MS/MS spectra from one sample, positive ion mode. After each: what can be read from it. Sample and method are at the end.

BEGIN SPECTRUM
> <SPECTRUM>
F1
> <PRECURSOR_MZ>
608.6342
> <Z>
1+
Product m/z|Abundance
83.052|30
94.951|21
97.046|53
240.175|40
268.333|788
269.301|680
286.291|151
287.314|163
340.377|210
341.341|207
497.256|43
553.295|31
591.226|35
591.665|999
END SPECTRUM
Tentative composition C40H82NO2+. Some main peaks are unassigned, so the spectrum may be mixed. Retention time: 34.6 min.

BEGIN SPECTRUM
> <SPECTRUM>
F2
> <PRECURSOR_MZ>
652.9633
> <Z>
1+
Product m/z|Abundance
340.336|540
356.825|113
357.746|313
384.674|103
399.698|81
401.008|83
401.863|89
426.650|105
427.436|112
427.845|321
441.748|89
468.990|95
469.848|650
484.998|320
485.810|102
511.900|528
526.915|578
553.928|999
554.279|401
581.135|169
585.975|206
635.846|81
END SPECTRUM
Reads as inorganic or metal-containing ion. Estimated probability 0.65. Retention time: 34.6 min.

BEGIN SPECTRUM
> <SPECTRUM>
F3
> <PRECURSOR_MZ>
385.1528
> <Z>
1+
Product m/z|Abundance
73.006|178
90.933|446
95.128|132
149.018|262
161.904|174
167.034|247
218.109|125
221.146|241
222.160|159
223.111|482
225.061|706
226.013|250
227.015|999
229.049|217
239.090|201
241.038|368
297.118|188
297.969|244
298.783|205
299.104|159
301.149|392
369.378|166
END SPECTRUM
Formula: undetermined. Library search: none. Retention time: 34.6 min.

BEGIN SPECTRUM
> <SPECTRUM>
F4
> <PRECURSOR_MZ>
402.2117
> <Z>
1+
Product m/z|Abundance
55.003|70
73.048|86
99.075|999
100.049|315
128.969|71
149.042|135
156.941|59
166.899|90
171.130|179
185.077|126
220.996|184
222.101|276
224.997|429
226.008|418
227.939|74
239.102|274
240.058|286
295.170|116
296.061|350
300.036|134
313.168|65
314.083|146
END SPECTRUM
Reads as siloxane background ion. This scan alone may not settle the call. Estimated probability 0.93. Retention time: 34.6 min.

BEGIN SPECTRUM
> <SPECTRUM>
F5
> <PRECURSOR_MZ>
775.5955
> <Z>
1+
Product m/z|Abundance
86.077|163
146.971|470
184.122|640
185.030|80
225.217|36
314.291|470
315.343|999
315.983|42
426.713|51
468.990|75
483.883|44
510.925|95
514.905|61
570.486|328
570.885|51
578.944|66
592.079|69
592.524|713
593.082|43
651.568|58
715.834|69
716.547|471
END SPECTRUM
Tentative composition C42H84N2O8P+. Retention time: 34.6 min.

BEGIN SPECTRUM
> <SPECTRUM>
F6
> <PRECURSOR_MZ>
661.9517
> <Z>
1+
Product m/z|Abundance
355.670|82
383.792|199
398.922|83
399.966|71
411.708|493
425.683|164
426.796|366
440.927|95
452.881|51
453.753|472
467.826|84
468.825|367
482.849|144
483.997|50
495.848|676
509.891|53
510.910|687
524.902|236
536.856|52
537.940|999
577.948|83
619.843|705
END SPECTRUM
Reads as inorganic or metal-containing ion. Estimated probability 0.65. Retention time: 34.6 min.

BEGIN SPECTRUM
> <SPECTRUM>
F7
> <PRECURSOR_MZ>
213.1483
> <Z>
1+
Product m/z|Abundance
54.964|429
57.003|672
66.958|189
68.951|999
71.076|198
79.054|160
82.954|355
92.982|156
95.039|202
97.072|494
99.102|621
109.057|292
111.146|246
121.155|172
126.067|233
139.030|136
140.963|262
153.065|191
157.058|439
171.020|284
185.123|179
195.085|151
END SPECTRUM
Formula: undetermined. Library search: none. Retention time: 34.6 min.

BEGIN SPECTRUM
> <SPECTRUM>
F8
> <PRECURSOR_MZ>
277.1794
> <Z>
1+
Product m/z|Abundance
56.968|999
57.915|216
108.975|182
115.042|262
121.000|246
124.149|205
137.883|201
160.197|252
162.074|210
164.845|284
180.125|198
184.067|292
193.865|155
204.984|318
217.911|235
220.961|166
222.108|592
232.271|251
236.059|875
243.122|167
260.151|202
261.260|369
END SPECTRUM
Tentative composition C17H25O3+. Another ion of the same compound would help confirm this. Some main peaks are unassigned, so the spectrum may be mixed. Retention time: 34.6 min.

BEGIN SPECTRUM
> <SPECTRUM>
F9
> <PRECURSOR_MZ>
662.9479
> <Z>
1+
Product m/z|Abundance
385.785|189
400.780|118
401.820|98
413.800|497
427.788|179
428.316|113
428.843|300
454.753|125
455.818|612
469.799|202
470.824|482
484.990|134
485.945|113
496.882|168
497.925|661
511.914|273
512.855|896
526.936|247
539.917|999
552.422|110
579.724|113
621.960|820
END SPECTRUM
Reads as inorganic or metal-containing ion. Estimated probability 0.65. Retention time: 34.6 min.

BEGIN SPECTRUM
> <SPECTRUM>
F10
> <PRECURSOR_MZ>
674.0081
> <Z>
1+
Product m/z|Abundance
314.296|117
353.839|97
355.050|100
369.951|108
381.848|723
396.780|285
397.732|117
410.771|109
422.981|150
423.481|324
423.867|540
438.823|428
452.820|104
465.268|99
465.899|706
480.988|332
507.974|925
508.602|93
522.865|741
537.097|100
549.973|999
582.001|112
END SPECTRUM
Reads as inorganic or metal-containing ion. Estimated probability 0.65. Retention time: 34.6 min.

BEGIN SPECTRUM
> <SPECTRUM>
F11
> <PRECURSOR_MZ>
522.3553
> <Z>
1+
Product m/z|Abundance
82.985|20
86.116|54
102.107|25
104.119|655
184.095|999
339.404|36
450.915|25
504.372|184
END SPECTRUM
Ion formula C26H53NO7P+; adduct and structure open. This scan alone may not settle the call. Retention time: 34.6 min.

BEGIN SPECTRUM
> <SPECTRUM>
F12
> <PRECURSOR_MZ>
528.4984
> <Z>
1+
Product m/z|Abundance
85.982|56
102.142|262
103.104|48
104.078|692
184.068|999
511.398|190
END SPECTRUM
Tentative composition C32H66NO4+. This scan alone may not settle the call. Some main peaks are unassigned, so the spectrum may be mixed. Retention time: 34.6 min.

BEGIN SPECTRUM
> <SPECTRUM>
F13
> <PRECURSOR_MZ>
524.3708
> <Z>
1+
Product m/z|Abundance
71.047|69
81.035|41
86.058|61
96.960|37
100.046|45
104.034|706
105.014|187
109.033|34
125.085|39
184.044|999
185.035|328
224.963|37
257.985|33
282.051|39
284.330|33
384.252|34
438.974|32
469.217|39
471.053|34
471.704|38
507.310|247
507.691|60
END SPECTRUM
Tentative composition C26H55NO7P+. Retention time: 34.6 min.

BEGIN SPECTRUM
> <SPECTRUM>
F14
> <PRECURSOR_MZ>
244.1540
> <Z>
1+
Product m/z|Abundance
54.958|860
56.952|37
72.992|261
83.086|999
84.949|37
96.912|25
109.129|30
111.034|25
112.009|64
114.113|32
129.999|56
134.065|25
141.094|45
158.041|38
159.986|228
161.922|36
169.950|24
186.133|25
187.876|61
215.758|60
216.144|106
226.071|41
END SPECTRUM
Tentative composition C12H22NO4+. Estimated probability 0.88. Retention time: 34.6 min.
Peak assignments: 72.992 C2HO3+ | 83.086 C6H11+

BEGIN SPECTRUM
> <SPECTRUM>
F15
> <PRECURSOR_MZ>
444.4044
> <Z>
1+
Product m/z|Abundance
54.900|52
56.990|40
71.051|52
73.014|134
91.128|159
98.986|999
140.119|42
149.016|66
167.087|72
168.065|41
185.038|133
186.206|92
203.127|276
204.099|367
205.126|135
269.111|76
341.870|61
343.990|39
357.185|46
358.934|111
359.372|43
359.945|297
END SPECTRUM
Ion formula C26H54NO4+; adduct and structure open. This scan alone may not settle the call. Some main peaks are unassigned, so the spectrum may be mixed. Retention time: 34.6 min.

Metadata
Sample origin: Homo sapiens
Mass spectrometer: Orbitrap Eclipse
Run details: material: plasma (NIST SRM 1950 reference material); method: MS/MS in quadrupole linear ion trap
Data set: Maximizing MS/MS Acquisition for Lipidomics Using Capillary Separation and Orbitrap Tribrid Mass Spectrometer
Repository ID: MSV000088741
